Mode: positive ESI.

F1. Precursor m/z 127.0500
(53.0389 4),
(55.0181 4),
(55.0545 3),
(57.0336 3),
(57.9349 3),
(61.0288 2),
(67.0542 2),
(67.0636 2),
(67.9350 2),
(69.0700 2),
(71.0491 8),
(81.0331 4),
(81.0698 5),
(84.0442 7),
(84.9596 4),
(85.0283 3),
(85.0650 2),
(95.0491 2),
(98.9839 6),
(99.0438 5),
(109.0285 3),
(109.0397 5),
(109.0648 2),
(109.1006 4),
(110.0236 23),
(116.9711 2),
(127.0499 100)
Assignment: [M+H]+ of C5H6N2O2, probably Thymine, Cc1cnc(O)nc1O. Class: Diazines. Retention 11.7 min.
Peak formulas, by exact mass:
53.0389 C4H5+ (loss of CH2N2O2)
55.0181 C3H3O+ (loss of C2H4N2O)
55.0545 C4H7+ (loss of CN2O2)
57.0336 C3H5O+ (loss of C2H2N2O)
61.0288 C2H5O2+ (loss of C3H2N2)
71.0491 C4H7O+ (loss of CN2O)
84.0442 C4H6NO+ (loss of HNCO)
85.0283 C4H5O2+ (loss of CH2N2)
109.0397 C5H5N2O+ (loss of H2O)
110.0236 C5H4NO2+ (loss of NH3)
127.0499 precursor
Candidates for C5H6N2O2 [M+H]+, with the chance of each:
85% Thymine, Cc1cnc(O)nc1O
15% not listed

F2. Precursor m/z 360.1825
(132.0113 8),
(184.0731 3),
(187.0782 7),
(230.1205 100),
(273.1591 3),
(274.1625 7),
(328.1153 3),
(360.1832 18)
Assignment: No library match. Candidate ion formulas, none certain: C17H30NO5S+ (score 0.44, explains 69%). Retention 11.7 min.

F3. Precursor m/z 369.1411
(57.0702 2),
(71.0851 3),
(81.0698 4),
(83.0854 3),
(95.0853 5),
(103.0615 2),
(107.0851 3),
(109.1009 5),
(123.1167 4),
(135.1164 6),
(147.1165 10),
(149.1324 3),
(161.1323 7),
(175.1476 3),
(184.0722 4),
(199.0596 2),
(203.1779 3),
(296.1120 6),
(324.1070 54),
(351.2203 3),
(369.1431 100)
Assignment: C18H22N2NaO5+; most likely C18H22N2O5 as [M+Na]+. No structure assigned. Another ion of the same compound would help confirm this. Retention 11.7 min.
Peak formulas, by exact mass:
57.0702 C4H9+
71.0851 C5H11+
81.0698 C6H9+
83.0854 C6H11+
95.0853 C7H11+
107.0851 C8H11+
109.1009 C8H13+
123.1167 C9H15+
135.1164 C10H15+
147.1165 C11H15+
149.1324 C11H17+
161.1323 C12H17+
175.1476 C13H19+
184.0722 C10H11NNaO+
199.0596 C9H11O5+
296.1120 C15H17N2NaO3+•
324.1070 C16H17N2NaO4+•
369.1431 precursor

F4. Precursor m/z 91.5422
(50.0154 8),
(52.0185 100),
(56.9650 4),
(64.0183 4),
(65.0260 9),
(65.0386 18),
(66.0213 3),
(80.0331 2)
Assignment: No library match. Formula: undetermined. Retention 11.7 min.

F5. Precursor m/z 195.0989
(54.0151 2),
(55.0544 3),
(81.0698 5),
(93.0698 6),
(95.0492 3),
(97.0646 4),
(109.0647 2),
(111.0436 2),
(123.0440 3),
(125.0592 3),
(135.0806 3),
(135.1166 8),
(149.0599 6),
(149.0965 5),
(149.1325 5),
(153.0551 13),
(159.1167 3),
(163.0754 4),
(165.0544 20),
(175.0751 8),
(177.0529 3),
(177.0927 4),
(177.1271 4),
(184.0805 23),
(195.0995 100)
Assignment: Tentative composition C9H16NaO3+. Another ion of the same compound would help confirm this. Retention 11.6 min.

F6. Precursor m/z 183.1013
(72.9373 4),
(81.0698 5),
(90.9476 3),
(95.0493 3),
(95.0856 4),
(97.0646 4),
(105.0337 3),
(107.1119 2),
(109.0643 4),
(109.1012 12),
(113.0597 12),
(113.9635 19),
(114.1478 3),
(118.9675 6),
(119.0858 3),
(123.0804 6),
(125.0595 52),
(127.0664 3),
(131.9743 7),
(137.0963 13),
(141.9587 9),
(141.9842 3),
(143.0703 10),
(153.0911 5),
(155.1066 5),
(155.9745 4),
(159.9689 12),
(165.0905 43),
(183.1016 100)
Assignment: C10H15O3+; most likely C10H14O3 as [M+H]+. No structure assigned. Retention 11.6 min.
Peak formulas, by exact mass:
81.0698 C6H9+
95.0493 C6H7O+ (loss of C4H8O2)
95.0856 C7H11+ (loss of C3H4O3)
97.0646 C6H9O+ (loss of C4H6O2)
105.0337 C7H5O+ (loss of C3H10O2)
109.0643 C7H9O+ (loss of C3H6O2)
109.1012 C8H13+ (loss of C2H2O3)
113.0597 C6H9O2+ (loss of C4H6O)
119.0858 C9H11+ (loss of CH2O2 + H2O)
123.0804 C8H11O+ (loss of C2H4O2)
125.0595 C7H9O2+ (loss of C3H6O)
137.0963 C9H13O+ (loss of CH2O2)
143.0703 C7H11O3+ (loss of C3H4)
153.0911 C9H13O2+ (loss of CH2O)
155.1066 C9H15O2+ (loss of CO)
165.0905 C10H13O2+ (loss of H2O)
183.1016 precursor

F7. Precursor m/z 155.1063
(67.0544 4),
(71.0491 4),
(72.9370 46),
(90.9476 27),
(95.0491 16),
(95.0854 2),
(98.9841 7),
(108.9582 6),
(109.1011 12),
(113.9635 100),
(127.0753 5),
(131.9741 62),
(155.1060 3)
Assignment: C9H15O2+; most likely C9H14O2 as [M+H]+. No structure assigned. Some main peaks are unassigned, so the spectrum may be mixed. Retention 11.7 min.

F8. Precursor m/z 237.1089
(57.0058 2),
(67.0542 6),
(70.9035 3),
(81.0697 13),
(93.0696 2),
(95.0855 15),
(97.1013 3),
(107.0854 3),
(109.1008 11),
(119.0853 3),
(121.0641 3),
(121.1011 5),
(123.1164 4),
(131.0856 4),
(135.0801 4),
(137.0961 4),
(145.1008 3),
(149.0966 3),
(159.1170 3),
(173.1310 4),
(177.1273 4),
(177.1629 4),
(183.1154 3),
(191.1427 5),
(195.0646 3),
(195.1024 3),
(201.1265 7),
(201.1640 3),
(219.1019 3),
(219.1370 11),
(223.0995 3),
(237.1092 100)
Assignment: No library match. Formula: undetermined. By mass alone: 137.0961 C9H13O+, 123.1164 C9H15+, 121.1011 C9H13+, 109.1008 C8H13+, 107.0854 C8H11+, 97.1013 C7H13+, 95.0855 C7H11+, 93.0696 C7H9+, 81.0697 C6H9+, 67.0542 C5H7+. Retention 11.6 min.

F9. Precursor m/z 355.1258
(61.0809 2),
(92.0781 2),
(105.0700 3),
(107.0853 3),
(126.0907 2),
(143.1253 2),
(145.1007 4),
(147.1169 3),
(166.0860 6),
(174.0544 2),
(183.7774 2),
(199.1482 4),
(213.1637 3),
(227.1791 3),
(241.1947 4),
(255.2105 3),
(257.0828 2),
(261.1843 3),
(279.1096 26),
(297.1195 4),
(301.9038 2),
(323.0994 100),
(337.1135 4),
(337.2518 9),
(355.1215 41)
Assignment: Tentative composition C17H20N2NaO5+. Retention 11.7 min.
Peak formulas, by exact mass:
166.0860 C9H12NO2+
199.1482 C15H19+
279.1096 C15H16N2NaO2+ (loss of C2H4O3)
323.0994 C16H16N2NaO4+ (loss of CH4O)

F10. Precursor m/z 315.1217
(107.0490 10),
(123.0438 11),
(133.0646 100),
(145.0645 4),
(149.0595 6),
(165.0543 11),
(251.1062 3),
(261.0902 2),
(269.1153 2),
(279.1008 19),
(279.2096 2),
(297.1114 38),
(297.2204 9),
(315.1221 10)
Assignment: Tentatively 6-Hydroxyenterolactone, O=C1OCC(Cc2cccc(O)c2)C1Cc1cc(O)ccc1O or a related isomer (C18H18O5, [M+H]+). Class: Furanoid lignans. Retention 11.7 min.
Peak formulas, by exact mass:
107.0490 C7H7O+
123.0438 C7H7O2+
133.0646 C9H9O+
145.0645 C10H9O+
149.0595 C9H9O2+
165.0543 C9H9O3+
279.1008 C18H15O3+ (loss of 2 H2O)
297.1114 C18H17O4+ (loss of H2O)
315.1221 precursor
Candidates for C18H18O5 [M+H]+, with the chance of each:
26% 5-Hydroxyenterolactone, O=C1OCC(Cc2cccc(O)c2)C1Cc1cc(O)cc(O)c1
10% 4'-Hydroxyenterolactone, O=C1OCC(Cc2ccc(O)c(O)c2)C1Cc1cccc(O)c1
8% 4-Hydroxyenterolactone, O=C1OCC(Cc2cccc(O)c2)C1Cc1ccc(O)c(O)c1
4% 6'-Hydroxyenterolactone, O=C1OCC(Cc2cc(O)ccc2O)C1Cc1cccc(O)c1
4% 6-Hydroxyenterolactone, O=C1OCC(Cc2cccc(O)c2)C1Cc1cc(O)ccc1O
48% not listed

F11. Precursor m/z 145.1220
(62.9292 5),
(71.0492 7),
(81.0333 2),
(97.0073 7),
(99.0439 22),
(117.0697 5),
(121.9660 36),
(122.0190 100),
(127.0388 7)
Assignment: C8H17O2+; most likely C8H16O2 as [M+H]+. No structure assigned. Some main peaks are unassigned, so the spectrum may be mixed. Retention 11.7 min.

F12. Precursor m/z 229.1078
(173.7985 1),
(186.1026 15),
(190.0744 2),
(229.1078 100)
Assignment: C12H13N4O+; most likely C12H12N4O as [M+H]+. No structure assigned. Retention 11.7 min.
Peak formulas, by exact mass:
186.1026 C11H12N3+ (loss of HNCO)
229.1078 precursor

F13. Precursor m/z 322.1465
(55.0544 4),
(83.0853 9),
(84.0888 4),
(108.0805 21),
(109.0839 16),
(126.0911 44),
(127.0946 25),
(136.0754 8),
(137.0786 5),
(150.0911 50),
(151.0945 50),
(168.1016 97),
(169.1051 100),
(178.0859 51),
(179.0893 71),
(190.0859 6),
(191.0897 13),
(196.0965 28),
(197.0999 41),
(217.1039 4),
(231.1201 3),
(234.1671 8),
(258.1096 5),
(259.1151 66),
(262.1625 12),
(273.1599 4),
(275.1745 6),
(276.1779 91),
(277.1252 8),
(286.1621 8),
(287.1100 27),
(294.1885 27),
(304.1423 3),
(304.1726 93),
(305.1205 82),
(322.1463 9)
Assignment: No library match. Formula: undetermined. Neutral losses: NH3 to 305.1205, H2O + NH3 to 287.1100. By mass alone: 150.0911 C9H12NO+, 136.0754 C8H10NO+, 126.0911 C7H12NO+, 108.0805 C7H10N+, 83.0853 C6H11+. Retention 11.6 min.

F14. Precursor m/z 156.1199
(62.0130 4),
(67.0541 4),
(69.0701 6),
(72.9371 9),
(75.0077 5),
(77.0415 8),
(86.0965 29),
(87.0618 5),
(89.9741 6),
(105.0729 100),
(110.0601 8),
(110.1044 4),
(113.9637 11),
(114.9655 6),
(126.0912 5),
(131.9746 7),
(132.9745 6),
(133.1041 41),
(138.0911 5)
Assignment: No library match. Formula: undetermined. Retention 11.7 min.

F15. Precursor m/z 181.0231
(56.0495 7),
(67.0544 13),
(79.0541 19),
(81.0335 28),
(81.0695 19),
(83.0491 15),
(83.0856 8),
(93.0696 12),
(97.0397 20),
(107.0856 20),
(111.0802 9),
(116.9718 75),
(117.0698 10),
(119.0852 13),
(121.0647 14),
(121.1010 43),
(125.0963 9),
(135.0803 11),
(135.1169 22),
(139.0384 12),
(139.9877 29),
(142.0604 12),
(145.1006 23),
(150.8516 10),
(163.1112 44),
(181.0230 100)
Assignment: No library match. Formula: undetermined. By mass alone: 97.0397 C4H5N2O+, 81.0335 C5H5O+, 56.0495 C3H6N+. Retention 11.6 min.

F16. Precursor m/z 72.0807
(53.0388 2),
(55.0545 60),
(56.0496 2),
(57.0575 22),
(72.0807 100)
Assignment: C4H10N+; most likely C4H9N as [M+H]+. No structure assigned. Retention 11.7 min.
Peak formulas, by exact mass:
55.0545 C4H7+ (loss of NH3)
72.0807 precursor
Candidates, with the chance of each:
38% Pyrrolidine, C1CCNC1 as [M+H]+
5% 1-amino-2-methylpropan-2-ol, CC(C)(O)CN as [M+H-H2O]+
57% not listed

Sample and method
Source: Homo sapiens
Sample metadata: method: LC-MS/MS positive, data-dependent MS2 setting IE2; extract: lyophilized; treatment: omnivore diet; material: stool
Data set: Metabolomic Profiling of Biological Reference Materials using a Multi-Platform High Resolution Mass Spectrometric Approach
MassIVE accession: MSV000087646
